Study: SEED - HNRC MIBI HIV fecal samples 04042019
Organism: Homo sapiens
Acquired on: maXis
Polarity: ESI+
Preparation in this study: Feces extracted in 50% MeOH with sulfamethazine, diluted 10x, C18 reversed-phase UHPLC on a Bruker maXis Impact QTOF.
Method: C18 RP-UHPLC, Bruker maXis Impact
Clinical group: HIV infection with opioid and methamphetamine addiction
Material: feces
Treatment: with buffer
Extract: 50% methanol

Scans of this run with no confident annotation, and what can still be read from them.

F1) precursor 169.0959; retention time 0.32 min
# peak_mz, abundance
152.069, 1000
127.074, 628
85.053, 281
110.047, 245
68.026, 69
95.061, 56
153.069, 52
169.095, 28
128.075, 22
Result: Tentatively 2-(4,6-diamino-1,3,5-triazin-2-yl)guanidine, NC(N)=Nc1nc(N)nc(N)n1 (C4H8N8, [M+H]+). Estimated probability 0.67.
Ranked candidates for C4H8N8 [M+H]+: 2-(4,6-diamino-1,3,5-triazin-2-yl)guanidine, NC(N)=Nc1nc(N)nc(N)n1 0.67; not listed 0.33

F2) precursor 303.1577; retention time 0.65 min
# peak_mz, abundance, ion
303.157, 1000, precursor
191.105, 174, C8H11N6+
267.136, 97, 
255.139, 72, 
210.078, 31, C11H8N5+ loss of C3H11NO2
192.100, 30, 
86.097, 27, C5H12N+
268.137, 27, 
226.097, 23, C11H10N6+•
174.076, 19, 
256.137, 19, 
150.066, 19, 
250.112, 17, C14H12N5+ loss of 2 H2O + NH3
225.117, 17, 
286.133, 16, C14H16N5O2+ loss of NH3
193.092, 15, 
151.069, 12, 
225.088, 12, 
Result: Tentatively Nc1nc(NC2CC2)c2ncn(C=C3CC3(CO)CO)c2n1 (C14H18N6O2, [M+H]+). A better scan would help confirm this. Estimated probability 0.52.
Ranked candidates for C14H18N6O2 [M+H]+: Nc1nc(NC2CC2)c2ncn(C=C3CC3(CO)CO)c2n1 0.52; Nc1nc(NC2CC2)c2ncn(C3C=CC(CO)C3O)c2n1 0.04; not listed 0.44

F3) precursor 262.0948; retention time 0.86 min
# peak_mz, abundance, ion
152.058, 1000, C5H6N5O+
151.074, 452, 
135.031, 257, C5H3N4O+
134.047, 170, C5H4N5+
110.038, 125, C6H6O2+•
166.086, 58, 
153.063, 51, 
165.101, 40, 
91.056, 30, 
84.084, 27, 
Result: Likely formula C11H11N5O3 ([M+H]+, ion C11H12N5O3+). Estimated probability 0.74.

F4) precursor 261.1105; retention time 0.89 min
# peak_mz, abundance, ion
151.074, 1000, 
152.057, 582, C5H6N5O+
134.048, 273, C5H4N5+
135.032, 152, C5H3N4O+
261.111, 66, precursor
109.053, 40, 
153.047, 37, 
110.037, 20, 
111.047, 20, 
Result: Likely formula C11H12N6O2 ([M+H]+, ion C11H13N6O2+). Estimated probability 0.78.
Ranked candidates for C11H12N6O2 [M+H]+: Nc1nc(N)c2ncn(C3C=CC(C(=O)O)C3)c2n1 (in silico) 0.19; not listed 0.81

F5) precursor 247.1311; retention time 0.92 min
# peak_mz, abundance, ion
151.074, 1000, 
134.047, 292, C5H4N5+
152.058, 262, C5H6N5O+ loss of C6H9N
135.031, 82, C5H3N4O+
247.134, 46, precursor
109.050, 33, 
79.056, 28, 
153.062, 27, 
119.087, 26, 
Result: Tentatively Nc1nc(N)c2ncn(C3C=CC(CO)C3)c2n1 (C11H14N6O, [M+H]+). Estimated probability 0.61.
Ranked candidates for C11H14N6O [M+H]+: Nc1nc(N)c2ncn(C3C=CC(CO)C3)c2n1 0.61; C=C1C(CO)C1Cn1cnc2c(N)nc(N)nc21 0.05; cyclopent-2-en-1-yl-(2,6-diaminopurin-9-yl)methanol, Nc1nc(N)c2ncn(C(O)C3C=CCC3)c2n1 0.03; not listed 0.31

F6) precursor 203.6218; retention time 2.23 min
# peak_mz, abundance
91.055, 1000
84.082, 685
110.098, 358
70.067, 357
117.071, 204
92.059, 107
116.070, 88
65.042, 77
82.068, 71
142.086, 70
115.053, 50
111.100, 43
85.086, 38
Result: No formula scored well. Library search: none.

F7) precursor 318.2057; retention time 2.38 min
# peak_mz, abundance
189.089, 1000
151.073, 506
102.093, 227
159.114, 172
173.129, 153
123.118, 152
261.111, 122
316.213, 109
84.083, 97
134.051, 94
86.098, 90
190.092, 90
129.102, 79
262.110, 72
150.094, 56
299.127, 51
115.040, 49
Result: Small ions: 123.118 C9H15+, 102.093 C5H12NO+. No formula scored well. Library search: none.

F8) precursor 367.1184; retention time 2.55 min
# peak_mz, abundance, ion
191.105, 1000, C8H11N6+
287.168, 117, 
365.181, 101, 
136.078, 94, 
347.165, 88, 
110.073, 79, C5H8N3+
156.076, 79, 
157.133, 67, 
288.167, 57, 
151.095, 50, 
Result: Likely formula C14H18N6O4S ([M+H]+, ion C14H19N6O4S+). Estimated probability 0.80.
Ranked candidates for C14H18N6O4S [M+H]+: Nc1nc(NC2CC2)c2ncn(C3C=CC(COS(=O)(=O)O)C3)c2n1 (in silico) 0.20; not listed 0.80

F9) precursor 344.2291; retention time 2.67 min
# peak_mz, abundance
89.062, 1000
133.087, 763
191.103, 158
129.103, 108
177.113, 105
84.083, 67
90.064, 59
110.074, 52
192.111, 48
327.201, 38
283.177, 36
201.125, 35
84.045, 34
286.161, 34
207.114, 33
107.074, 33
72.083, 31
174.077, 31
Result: Tentative composition C14H34NO8+. Another ion of the same compound would help confirm this. Some main peaks are unassigned, so the spectrum may be mixed.

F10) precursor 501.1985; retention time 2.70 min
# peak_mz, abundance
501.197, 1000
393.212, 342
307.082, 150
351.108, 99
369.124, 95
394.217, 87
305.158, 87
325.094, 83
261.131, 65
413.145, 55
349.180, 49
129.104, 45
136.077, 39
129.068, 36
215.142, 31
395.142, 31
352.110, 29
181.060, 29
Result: No formula scored well. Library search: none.

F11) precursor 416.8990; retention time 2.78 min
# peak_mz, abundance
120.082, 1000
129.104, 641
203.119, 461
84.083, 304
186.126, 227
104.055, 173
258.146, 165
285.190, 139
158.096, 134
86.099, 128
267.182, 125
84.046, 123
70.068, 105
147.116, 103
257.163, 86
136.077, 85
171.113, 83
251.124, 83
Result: Small ions: 129.104 C6H13N2O+, 120.082 C8H10N+. Commonly read as 120.082 (phenylalanine immonium), though other structures fit. No formula scored well. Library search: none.

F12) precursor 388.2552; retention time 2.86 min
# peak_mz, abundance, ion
89.061, 1000, C4H9O2+ (piece *CCOCCO)
133.087, 970, C6H13O3+ (piece *CCOCCOCCO)
177.113, 292, C8H17O4+ (piece *CCOCCOCCOCCO)
371.228, 81, 
90.065, 50, 
221.139, 43, 
129.105, 39, 
134.090, 37, 
87.045, 34, 
283.176, 33, 
239.152, 32, 
131.073, 29, 
103.041, 25, 
84.082, 25, 
136.077, 25, 
327.201, 24, 
86.097, 23, 
372.227, 23, 
Result: Likely Octaethylene glycol, OCCOCCOCCOCCOCCOCCOCCOCCO (C16H34O9, [M+NH4]+). Likely class: Organooxygen compounds. Estimated probability 0.89.
Ranked candidates for C16H34O9 [M+NH4]+: Octaethylene glycol, OCCOCCOCCOCCOCCOCCOCCOCCO 0.89; not listed 0.11

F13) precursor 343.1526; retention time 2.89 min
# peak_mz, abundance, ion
191.105, 1000, C8H11N6+
233.115, 732, C10H13N6O+
174.080, 222, C8H8N5+
343.152, 152, precursor
192.104, 84, C11H14NO2+
192.094, 79, 
234.117, 74, 
215.104, 72, 
186.150, 68, 
150.066, 46, 
187.147, 31, 
111.047, 28, 
168.139, 27, 
255.136, 26, 
301.140, 24, 
84.083, 20, 
Result: Likely formula C16H18N6O3 ([M+H]+, ion C16H19N6O3+). Estimated probability 0.82.
Ranked candidates for C16H18N6O3 [M+H]+: CC(=O)Nc1nc(NC2CC2)c2ncn(C3C=CC(C(=O)O)C3)c2n1 (in silico) 0.18; not listed 0.82

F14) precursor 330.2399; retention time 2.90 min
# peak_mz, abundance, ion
189.089, 1000, C7H13N2O4+
86.099, 252, 
171.152, 180, C9H19N2O+
72.083, 150, 
129.102, 138, 
84.083, 125, 
173.128, 107, 
237.096, 101, 
120.082, 95, C8H10N+
191.105, 84, 
233.114, 64, 
151.076, 55, C9H11O2+
87.057, 53, 
197.112, 52, 
Result: Tentative composition C16H32N3O4+. A better scan would help confirm this. Estimated probability 0.78.
Ranked candidates for C16H31N3O4 [M+H]+: Val-Val-Ile, CCC(C)C(NC(=O)C(NC(=O)C(N)C(C)C)C(C)C)C(=O)O 0.11; Val-Ile-Val, CCC(C)C(NC(=O)C(N)C(C)C)C(=O)NC(C(=O)O)C(C)C 0.05; Val-Val-Leu, CC(C)CC(NC(=O)C(NC(=O)C(N)C(C)C)C(C)C)C(=O)O 0.03; not listed 0.81

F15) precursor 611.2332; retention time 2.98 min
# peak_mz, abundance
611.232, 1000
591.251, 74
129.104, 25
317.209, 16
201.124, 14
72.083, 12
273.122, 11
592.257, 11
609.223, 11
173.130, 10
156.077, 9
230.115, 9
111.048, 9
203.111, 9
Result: Small ions: 156.077 C6H10N3O2+, 129.104 C6H13N2O+. No formula scored well. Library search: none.

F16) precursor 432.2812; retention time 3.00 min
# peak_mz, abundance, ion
133.087, 1000, C6H13O3+
89.061, 777, C4H9O2+
177.113, 312, C8H17O4+
415.255, 121, C18H39O10+ loss of NH3
134.091, 106, 
87.047, 62, 
90.064, 37, 
221.140, 36, 
327.201, 28, 
371.226, 26, 
178.117, 24, 
131.071, 20, 
416.259, 20, 
Result: Tentatively Nonaethylene glycol, OCCOCCOCCOCCOCCOCCOCCOCCOCCO (C18H38O10, [M+NH4]+). Another ion of the same compound would help confirm this. Estimated probability 0.57.

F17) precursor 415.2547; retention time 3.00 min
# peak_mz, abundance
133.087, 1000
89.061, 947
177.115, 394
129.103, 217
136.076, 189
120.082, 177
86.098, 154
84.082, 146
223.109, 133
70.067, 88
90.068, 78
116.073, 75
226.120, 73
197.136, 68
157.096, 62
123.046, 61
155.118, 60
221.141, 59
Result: Small ions: 123.046 C7H7O2+, 120.082 C8H10N+. Commonly read as 120.082 (phenylalanine immonium), though other structures fit. No formula scored well. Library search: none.

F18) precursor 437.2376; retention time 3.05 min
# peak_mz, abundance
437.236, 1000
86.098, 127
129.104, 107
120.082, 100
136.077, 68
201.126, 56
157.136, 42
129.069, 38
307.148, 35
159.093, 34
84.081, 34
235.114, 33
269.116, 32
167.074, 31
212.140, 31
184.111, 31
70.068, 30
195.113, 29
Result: Small ions: 159.093 C10H11N2+, 136.077 C8H10NO+, 120.082 C8H10N+, 84.081 C5H10N+. Commonly read as 159.093 (tryptophan immonium), 136.077 (tyrosine immonium), 120.082 (phenylalanine immonium), though other structures fit. No formula scored well. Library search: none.

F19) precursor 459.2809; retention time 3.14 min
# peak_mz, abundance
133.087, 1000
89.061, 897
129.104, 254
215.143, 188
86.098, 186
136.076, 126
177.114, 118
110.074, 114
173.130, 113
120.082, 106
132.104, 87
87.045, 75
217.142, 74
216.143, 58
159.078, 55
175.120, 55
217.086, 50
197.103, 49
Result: Small ions: 159.078 C6H11N2O3+, 133.087 C6H13O3+, 129.104 C6H13N2O+, 120.082 C8H10N+, 87.045 C4H7O2+, 86.098 C5H12N+. Commonly read as 133.087 (polyethylene glycol unit), 86.098 (leucine or isoleucine immonium), though other structures fit. No formula scored well. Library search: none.

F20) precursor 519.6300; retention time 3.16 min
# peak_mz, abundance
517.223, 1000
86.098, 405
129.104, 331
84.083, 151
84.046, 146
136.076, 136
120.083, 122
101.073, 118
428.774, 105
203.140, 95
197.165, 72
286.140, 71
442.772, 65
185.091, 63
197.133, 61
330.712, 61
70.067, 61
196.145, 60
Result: Small ions: 129.104 C6H13N2O+, 120.083 C8H10N+. No formula scored well. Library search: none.

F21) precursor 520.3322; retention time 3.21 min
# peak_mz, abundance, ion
133.087, 1000, C6H13O3+ (piece *CCOCCOCCO)
89.061, 528, C4H9O2+ (piece *CCOCCO)
177.113, 435, C8H17O4+ (piece *CCOCCOCCOCCO)
503.306, 160, 
221.138, 74, 
134.090, 57, 
131.072, 56, C6H11O3+
175.097, 44, C8H15O4+
129.104, 43, 
87.046, 36, 
504.311, 35, 
136.076, 30, 
178.115, 30, 
120.082, 28, 
90.064, 24, 
520.329, 22, 
110.074, 20, 
135.099, 20, 
Result: Likely undecaethylene glycol, OCCOCCOCCOCCOCCOCCOCCOCCOCCOCCOCCO (C22H46O12, [M+NH4]+). A better scan would help confirm this. Estimated probability 0.74.
Ranked candidates for C22H46O12 [M+NH4]+: undecaethylene glycol, OCCOCCOCCOCCOCCOCCOCCOCCOCCOCCOCCO 0.74; CCOC(O)COCCOCCOCCOCCOCCOCCOCCOCCOCCO 0.06; not listed 0.20

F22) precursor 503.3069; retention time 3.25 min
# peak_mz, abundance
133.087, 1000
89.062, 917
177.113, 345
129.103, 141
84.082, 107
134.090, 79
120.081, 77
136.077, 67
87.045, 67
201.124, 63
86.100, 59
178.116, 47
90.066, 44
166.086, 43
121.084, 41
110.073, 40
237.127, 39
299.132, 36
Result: Small ions: 136.077 C8H10NO+, 133.087 C6H13O3+, 129.103 C6H13N2O+, 87.045 C4H7O2+. Commonly read as 133.087 (polyethylene glycol unit), though other structures fit. No formula scored well. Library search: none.

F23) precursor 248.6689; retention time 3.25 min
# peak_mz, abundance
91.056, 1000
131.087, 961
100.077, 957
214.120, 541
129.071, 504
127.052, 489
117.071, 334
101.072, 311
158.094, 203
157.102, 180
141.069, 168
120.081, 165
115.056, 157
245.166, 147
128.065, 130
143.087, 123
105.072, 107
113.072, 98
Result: No formula scored well. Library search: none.

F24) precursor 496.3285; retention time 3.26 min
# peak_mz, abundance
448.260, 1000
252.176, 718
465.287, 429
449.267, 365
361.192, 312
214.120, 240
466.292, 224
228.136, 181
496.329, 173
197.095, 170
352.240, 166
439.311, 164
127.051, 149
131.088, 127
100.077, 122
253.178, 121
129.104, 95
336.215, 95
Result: Neutral losses: CH5N to 465.287. Small ions: 129.104 C6H13N2O+, 127.051 C5H7N2O2+, 100.077 C5H10NO+. No formula scored well. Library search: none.

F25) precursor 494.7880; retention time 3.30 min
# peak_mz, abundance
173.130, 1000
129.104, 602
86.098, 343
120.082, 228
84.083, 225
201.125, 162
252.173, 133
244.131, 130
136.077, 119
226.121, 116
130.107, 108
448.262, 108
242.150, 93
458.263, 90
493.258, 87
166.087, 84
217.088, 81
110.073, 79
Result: Small ions: 136.077 C8H10NO+, 129.104 C6H13N2O+, 120.082 C8H10N+. Commonly read as 120.082 (phenylalanine immonium), though other structures fit. No formula scored well. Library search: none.
